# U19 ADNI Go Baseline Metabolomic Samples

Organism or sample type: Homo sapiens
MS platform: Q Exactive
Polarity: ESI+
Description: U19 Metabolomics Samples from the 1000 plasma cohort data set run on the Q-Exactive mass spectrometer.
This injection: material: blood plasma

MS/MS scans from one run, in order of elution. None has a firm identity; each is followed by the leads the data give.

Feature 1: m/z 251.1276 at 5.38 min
55.0549 23
64.0165 28
69.0704 23
91.8887 45
133.0647 999 C9H9O+
134.0680 126
168.9194 29
179.0853 67 C14H11+ (H8O4 lost)
180.2282 27
193.1949 27
205.0642 106
233.0960 24
247.9619 21
251.1264 30 C14H19O4+ (precursor)
Assignment: C14H19O4+; most likely C14H18O4 as [M+H]+. No structure assigned. (p = 0.87).
Ranked candidates for C14H18O4 [M+H]+: 39% Cinoxate, CCOCCOC(=O)C=Cc1ccc(OC)cc1; 61% none of these

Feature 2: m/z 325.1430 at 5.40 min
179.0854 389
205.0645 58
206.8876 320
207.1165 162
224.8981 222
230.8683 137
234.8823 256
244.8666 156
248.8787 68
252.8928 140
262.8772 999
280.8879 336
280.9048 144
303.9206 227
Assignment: Composition C20H21O4+; not identified further. This scan alone may not settle the call. Much of the strong signal is not assigned to this ion.

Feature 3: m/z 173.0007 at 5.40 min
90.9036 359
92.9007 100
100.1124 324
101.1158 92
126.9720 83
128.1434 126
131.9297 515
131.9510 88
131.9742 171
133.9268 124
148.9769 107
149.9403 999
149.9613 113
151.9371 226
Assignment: Reads as inorganic or metal-containing ion. (p = 0.80)

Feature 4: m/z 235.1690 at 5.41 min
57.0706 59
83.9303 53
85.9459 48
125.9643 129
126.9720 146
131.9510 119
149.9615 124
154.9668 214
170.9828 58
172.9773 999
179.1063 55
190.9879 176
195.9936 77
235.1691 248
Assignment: Composition C15H23O2+; not identified further. This scan alone may not settle the call. Much of the strong signal is not assigned to this ion.

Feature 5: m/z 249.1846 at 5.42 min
57.0706 145 C4H9+
59.0499 18
64.0165 59
90.9771 18
124.0871 72
125.0904 49
133.0649 23 C9H9O+
137.0597 64 C8H9O2+
168.9193 17
193.1221 489 C12H17O2+ (C4H8 lost)
194.1256 58
215.2199 14
226.9226 43
249.1846 999 C16H25O2+ (precursor)
Assignment: Tentatively 3',5'-Bis(tert-butyl)-4'-hydroxyacetophenone, CC(=O)c1cc(C(C)(C)C)c(O)c(C(C)(C)C)c1 (C16H24O2, [M+H]+). (p = 0.70).
Ranked candidates for C16H24O2 [M+H]+: 70% 3',5'-Bis(tert-butyl)-4'-hydroxyacetophenone, CC(=O)c1cc(C(C)(C)C)c(O)c(C(C)(C)C)c1; 6% methyl 3,5-ditert-butylbenzoate, COC(=O)c1cc(C(C)(C)C)cc(C(C)(C)C)c1; 4% 3,5-ditert-butyl-2-methoxybenzaldehyde, COc1c(C=O)cc(C(C)(C)C)cc1C(C)(C)C; 20% none of these

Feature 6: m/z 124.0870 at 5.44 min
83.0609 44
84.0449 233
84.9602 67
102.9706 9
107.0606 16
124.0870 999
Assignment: Ion formula probably C6H10N3+.

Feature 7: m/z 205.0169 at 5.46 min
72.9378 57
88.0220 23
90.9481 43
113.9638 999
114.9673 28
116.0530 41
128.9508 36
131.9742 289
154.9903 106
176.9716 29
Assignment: Reads as inorganic or metal-containing ion. (p = 0.80)

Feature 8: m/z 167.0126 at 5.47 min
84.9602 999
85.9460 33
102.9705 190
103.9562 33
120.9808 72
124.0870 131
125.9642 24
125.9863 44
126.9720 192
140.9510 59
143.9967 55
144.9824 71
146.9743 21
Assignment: Reads as inorganic or metal-containing ion. (p = 0.80)
